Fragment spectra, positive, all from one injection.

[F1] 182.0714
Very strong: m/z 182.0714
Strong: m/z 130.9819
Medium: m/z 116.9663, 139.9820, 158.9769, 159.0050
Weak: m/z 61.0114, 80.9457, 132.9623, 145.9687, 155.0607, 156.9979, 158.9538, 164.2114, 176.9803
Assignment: Likely inorganic or metal-containing ion. Eluted at 54 s.

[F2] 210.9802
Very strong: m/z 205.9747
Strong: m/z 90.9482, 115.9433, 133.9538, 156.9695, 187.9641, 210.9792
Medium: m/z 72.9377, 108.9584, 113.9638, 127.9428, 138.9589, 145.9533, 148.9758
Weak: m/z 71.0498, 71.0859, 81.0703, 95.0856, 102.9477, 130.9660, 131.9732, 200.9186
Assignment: Likely inorganic or metal-containing ion. Eluted at 55 s.

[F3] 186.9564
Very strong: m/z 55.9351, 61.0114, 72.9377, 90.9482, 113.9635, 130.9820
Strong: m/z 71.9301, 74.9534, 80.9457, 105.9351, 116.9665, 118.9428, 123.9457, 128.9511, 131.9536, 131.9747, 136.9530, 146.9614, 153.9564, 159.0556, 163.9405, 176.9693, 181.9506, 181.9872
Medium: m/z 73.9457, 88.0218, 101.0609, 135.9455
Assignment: Likely inorganic or metal-containing ion. Eluted at 52 s.

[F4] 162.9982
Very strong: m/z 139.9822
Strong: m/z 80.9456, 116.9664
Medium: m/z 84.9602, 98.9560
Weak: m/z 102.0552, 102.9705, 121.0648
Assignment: Likely inorganic or metal-containing ion. Eluted at 57 s.

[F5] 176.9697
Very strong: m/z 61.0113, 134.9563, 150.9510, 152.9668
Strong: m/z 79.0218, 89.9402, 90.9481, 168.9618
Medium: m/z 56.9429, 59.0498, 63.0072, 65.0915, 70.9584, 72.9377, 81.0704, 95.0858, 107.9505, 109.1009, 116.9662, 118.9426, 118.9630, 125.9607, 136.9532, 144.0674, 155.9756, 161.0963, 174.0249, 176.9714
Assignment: Likely inorganic or metal-containing ion. Eluted at 53 s.

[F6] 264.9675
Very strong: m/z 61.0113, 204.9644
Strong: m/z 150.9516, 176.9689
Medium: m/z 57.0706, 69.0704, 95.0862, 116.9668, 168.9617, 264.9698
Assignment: Likely inorganic or metal-containing ion. Eluted at 57 s.

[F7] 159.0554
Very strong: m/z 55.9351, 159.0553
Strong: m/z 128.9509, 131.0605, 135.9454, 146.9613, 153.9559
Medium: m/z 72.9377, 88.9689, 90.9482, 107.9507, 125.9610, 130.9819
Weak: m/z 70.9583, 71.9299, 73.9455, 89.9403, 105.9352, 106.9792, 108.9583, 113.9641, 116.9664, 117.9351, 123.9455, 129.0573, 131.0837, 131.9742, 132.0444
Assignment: Mass differences fit CO to 131.0605. By mass alone: 131.0605 C8H7N2+. No formula scored well. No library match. Eluted at 57 s.

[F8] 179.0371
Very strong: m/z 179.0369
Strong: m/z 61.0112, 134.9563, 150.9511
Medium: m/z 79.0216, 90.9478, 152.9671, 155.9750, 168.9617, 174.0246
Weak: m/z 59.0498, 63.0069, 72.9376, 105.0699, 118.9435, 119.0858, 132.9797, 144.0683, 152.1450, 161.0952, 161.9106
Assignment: No formula scored well. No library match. Eluted at 57 s.

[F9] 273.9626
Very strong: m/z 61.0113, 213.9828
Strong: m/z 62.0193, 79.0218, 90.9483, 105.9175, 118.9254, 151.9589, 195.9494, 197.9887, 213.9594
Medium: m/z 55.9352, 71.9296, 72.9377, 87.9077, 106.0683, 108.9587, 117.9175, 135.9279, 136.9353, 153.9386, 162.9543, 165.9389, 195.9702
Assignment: Likely inorganic or metal-containing ion. Eluted at 51 s.

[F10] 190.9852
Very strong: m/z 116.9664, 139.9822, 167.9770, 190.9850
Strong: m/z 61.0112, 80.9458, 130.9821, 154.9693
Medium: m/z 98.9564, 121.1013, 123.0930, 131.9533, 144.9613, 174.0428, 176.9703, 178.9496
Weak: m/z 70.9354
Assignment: Likely inorganic or metal-containing ion. Eluted at 58 s.

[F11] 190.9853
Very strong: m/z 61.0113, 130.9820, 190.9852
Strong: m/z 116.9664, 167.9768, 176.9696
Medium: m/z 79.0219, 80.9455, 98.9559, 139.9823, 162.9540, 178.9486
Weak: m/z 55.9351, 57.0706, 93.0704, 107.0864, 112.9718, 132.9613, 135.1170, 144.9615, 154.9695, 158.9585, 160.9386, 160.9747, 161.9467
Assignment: Likely inorganic or metal-containing ion. Eluted at 53 s.

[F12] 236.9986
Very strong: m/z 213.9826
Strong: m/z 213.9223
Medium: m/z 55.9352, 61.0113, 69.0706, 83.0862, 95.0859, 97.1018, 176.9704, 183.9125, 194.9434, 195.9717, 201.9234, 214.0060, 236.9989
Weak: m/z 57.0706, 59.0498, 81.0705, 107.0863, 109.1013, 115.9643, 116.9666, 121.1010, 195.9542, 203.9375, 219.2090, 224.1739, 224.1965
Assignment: Likely inorganic or metal-containing ion. Eluted at 55 s.

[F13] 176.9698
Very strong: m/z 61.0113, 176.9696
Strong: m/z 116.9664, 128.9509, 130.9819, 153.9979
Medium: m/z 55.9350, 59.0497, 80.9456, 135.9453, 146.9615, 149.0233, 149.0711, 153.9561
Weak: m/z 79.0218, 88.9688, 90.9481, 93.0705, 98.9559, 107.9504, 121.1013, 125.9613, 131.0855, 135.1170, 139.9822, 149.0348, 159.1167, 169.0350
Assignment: Likely inorganic or metal-containing ion. Eluted at 56 s.

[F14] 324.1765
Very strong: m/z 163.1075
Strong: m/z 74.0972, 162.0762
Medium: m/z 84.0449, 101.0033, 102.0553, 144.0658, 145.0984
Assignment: Likely formula C12H25N3O7 ([M+H]+, ion C12H26N3O7+). Likely class: Organooxygen compounds. Eluted at 54 s.
Possible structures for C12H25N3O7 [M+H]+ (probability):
- 4-O-(6-Amino-6-deoxy-glucopyranosyl)-2-deoxy-streptamine, NCC1OC(OC2C(N)CC(N)C(O)C2O)C(O)C(O)C1O, p=0.30
- Paromamine, NC1CC(N)C(OC2OC(CO)C(O)C(O)C2N)C(O)C1O, p=0.30
- Tobramycin, fragment AB or degraded, NC1CC(N)C(OC2OC(CO)C(O)C(N)C2O)C(O)C1O, p=0.04
- other, p=0.36

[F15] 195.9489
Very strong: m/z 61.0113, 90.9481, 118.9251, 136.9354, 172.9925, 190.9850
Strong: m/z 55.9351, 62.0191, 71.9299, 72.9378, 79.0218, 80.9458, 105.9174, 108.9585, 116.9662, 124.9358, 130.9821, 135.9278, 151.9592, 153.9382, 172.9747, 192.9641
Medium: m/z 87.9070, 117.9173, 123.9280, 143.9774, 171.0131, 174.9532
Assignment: Likely inorganic or metal-containing ion. Eluted at 57 s.

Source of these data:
Instrument: Q Exactive HF
Preparation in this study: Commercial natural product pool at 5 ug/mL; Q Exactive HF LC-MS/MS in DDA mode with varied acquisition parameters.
Sample: material: commercial natural products pool; method: DDA, isotope exclusion off; dose: 5 ug/mL
Dataset: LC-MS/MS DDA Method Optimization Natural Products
